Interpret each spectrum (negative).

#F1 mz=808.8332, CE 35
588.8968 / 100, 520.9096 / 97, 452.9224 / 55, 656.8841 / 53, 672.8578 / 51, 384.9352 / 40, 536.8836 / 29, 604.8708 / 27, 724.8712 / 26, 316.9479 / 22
Probably not a sample metabolite as such: salt cluster ion, C12H12O24Na10K-. Estimated probability 0.57.

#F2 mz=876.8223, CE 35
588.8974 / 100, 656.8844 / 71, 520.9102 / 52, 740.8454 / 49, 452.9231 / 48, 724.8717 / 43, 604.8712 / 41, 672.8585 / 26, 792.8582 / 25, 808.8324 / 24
Probably not a sample metabolite as such: salt cluster ion, C13H9O22F6Na9K-. Estimated probability 0.52.

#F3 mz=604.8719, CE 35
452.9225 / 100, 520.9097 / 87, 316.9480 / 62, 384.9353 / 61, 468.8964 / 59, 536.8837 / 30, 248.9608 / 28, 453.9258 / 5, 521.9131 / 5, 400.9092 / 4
Likely inorganic or metal-containing ion. Estimated probability 0.80.

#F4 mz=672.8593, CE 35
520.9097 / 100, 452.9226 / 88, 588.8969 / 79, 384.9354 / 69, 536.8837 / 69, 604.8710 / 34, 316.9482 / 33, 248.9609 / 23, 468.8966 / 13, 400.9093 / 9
Likely inorganic or metal-containing ion. Estimated probability 0.80.

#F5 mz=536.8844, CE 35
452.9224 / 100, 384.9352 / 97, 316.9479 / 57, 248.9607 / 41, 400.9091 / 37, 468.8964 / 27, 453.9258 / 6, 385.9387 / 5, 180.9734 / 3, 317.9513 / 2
Likely inorganic or metal-containing ion. Estimated probability 0.80.

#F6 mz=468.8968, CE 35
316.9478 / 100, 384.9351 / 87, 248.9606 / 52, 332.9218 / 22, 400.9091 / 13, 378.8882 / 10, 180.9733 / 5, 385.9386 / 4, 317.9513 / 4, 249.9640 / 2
Likely inorganic or metal-containing ion. Estimated probability 0.80.

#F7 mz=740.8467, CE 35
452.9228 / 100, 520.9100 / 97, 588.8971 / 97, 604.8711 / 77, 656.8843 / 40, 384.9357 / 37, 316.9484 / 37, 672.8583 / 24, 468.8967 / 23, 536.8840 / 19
Probably not a sample metabolite as such: salt cluster ion, C11H7O18F6Na7K-. Estimated probability 0.58.

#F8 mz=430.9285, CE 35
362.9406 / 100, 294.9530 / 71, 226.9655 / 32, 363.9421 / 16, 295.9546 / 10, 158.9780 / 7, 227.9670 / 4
Likely inorganic or metal-containing ion. Estimated probability 0.80.

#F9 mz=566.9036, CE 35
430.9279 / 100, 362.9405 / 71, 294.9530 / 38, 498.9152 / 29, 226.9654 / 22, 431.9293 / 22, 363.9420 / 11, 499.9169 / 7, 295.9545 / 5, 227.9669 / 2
Likely inorganic or metal-containing ion. Estimated probability 0.80.

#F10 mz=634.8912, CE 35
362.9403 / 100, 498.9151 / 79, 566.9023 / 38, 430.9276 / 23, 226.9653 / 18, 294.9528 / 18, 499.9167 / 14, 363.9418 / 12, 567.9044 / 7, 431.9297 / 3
Likely inorganic or metal-containing ion. Estimated probability 0.80.

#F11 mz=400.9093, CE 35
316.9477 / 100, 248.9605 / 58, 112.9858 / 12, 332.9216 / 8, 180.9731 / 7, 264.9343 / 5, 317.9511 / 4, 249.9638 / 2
Likely inorganic or metal-containing ion. Estimated probability 0.80.

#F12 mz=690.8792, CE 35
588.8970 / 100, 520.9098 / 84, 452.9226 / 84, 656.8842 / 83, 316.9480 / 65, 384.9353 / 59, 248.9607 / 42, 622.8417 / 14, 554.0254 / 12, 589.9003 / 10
Likely inorganic or metal-containing ion. Estimated probability 0.65.

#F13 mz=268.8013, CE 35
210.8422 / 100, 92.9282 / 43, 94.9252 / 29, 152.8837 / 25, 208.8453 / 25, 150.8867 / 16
Likely inorganic or metal-containing ion. Estimated probability 0.80.

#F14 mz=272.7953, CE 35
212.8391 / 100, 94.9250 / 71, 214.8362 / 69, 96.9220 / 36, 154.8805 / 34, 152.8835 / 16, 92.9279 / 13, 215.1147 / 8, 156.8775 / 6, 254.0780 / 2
Likely inorganic or metal-containing ion. Estimated probability 0.80.

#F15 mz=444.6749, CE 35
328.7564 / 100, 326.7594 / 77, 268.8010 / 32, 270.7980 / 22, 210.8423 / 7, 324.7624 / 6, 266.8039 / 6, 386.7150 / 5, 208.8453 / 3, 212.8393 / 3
Likely inorganic or metal-containing ion. Estimated probability 0.65.

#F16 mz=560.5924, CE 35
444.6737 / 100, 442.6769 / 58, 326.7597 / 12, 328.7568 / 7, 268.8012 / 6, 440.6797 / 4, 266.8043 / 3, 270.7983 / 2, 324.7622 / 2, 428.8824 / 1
Likely inorganic or metal-containing ion. Estimated probability 0.65.

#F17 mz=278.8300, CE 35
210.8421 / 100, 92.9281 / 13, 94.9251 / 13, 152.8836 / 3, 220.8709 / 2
Likely inorganic or metal-containing ion. Estimated probability 0.80.

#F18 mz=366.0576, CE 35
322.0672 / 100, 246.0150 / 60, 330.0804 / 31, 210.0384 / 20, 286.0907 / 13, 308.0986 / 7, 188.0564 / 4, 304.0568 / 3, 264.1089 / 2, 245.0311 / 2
Best ion formula, uncertain: C17H17ClNO4S-. Estimated probability 0.56.
Assigned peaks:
  m/z 210.0384 C13H8NS- (C4H9ClO4 lost)
  m/z 246.0150 C13H9ClNS- (C4H8O4 lost)
  m/z 286.0907 C16H16NO2S- (CHClO2 lost)
  m/z 322.0672 C16H17ClNO2S- (CO2 lost)
  m/z 330.0804 C17H16NO4S- (HCl lost)

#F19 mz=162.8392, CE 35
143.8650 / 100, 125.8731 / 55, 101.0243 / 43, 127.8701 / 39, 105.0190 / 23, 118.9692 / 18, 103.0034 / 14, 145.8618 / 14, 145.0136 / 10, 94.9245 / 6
Likely inorganic or metal-containing ion. Estimated probability 0.80.

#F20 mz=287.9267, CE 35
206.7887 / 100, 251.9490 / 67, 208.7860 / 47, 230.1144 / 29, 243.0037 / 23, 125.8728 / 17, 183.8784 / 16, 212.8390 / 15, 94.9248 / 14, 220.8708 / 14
Likely inorganic or metal-containing ion. Estimated probability 0.65.

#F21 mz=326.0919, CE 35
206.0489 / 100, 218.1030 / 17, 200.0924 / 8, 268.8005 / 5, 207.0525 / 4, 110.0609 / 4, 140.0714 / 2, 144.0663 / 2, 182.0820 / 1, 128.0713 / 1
C11H20NO8S-; most likely C11H21NO8S as [M-H]-. No structure assigned. Estimated probability 0.85.
Assigned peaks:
  m/z 110.0609 C6H8NO-
  m/z 200.0924 C9H14NO4- (C2H6O4S lost)
  m/z 206.0489 C7H12NO4S- (C4H8O4 lost)
  m/z 218.1030 C9H16NO5- (C2H4O3S lost)

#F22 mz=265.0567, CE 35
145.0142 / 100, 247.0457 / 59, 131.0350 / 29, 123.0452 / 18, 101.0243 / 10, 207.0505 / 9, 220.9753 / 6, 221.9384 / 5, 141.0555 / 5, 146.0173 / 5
Best ion formula, uncertain: C9H13O9-. Estimated probability 0.67.
Assigned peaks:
  m/z 101.0243 C4H5O3- (C5H8O6 lost)
  m/z 123.0452 C7H7O2- (C2H6O7 lost)
  m/z 131.0350 C5H7O4- (C4H6O5 lost)
  m/z 141.0555 C7H9O3- (C2H4O6 lost)
  m/z 145.0142 C5H5O5- (C4H8O4 lost)
  m/z 207.0505 C7H11O7- (C2H2O2 lost)
  m/z 247.0457 C9H11O8- (H2O lost)

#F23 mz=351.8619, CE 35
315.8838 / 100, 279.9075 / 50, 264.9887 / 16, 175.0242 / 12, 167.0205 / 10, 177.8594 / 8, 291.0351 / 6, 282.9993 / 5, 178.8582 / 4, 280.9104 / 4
Likely inorganic or metal-containing ion. Estimated probability 0.65.

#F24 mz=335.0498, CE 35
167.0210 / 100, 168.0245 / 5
Ion formula C10H7N8O6-; adduct and structure open. Estimated probability 0.97.
Assigned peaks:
  m/z 167.0210 C5H3N4O3- (C5H4N4O3 lost)

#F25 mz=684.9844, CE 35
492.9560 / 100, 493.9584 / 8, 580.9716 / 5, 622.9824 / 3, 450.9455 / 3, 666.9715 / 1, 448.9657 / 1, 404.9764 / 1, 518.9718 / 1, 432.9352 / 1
Likely inorganic or metal-containing ion. Estimated probability 0.65.

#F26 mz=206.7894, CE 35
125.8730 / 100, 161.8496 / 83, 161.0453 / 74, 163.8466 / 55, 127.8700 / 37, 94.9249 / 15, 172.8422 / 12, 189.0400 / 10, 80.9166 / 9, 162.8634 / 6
Likely inorganic or metal-containing ion. Estimated probability 0.80.

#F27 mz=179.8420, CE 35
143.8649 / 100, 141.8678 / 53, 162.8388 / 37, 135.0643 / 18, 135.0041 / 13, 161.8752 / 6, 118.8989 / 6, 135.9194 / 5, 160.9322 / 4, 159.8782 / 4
Likely inorganic or metal-containing ion. Estimated probability 0.80.

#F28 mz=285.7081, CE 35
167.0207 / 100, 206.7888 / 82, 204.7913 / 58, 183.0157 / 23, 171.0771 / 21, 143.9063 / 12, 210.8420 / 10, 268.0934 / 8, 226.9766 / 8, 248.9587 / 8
Likely inorganic or metal-containing ion. Estimated probability 0.80.

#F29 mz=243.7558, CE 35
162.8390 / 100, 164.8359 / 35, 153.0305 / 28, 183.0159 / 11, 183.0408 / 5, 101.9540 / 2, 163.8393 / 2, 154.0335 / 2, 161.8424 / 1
Likely inorganic or metal-containing ion. Estimated probability 0.80.

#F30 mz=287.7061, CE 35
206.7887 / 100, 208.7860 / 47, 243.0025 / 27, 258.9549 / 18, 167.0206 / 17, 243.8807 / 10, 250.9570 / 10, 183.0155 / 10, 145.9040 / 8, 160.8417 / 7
Likely inorganic or metal-containing ion. Estimated probability 0.80.

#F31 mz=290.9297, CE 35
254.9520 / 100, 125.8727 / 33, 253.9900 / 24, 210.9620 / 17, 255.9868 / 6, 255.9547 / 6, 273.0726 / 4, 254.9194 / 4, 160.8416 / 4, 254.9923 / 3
Likely inorganic or metal-containing ion. Estimated probability 0.65.

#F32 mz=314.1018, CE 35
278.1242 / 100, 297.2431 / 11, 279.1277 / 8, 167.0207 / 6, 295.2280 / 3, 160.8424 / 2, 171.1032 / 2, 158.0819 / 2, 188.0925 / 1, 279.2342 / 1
C11H21ClNO7-; most likely C11H21NO7 as [M+Cl]-. No structure assigned. This ion alone may not settle the call. Estimated probability 0.87.
Assigned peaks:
  m/z 167.0207 C4H7O7- (C7H14ClN lost)
  m/z 278.1242 C11H20NO7- (HCl lost)

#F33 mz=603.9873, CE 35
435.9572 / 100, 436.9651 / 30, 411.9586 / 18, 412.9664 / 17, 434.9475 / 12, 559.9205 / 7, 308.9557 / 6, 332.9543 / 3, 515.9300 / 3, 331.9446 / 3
Likely inorganic or metal-containing ion. Estimated probability 0.80.

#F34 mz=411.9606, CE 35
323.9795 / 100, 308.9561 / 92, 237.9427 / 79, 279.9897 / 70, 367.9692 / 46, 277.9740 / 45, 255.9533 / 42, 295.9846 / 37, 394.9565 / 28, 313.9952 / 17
Likely inorganic or metal-containing ion. Estimated probability 0.80.
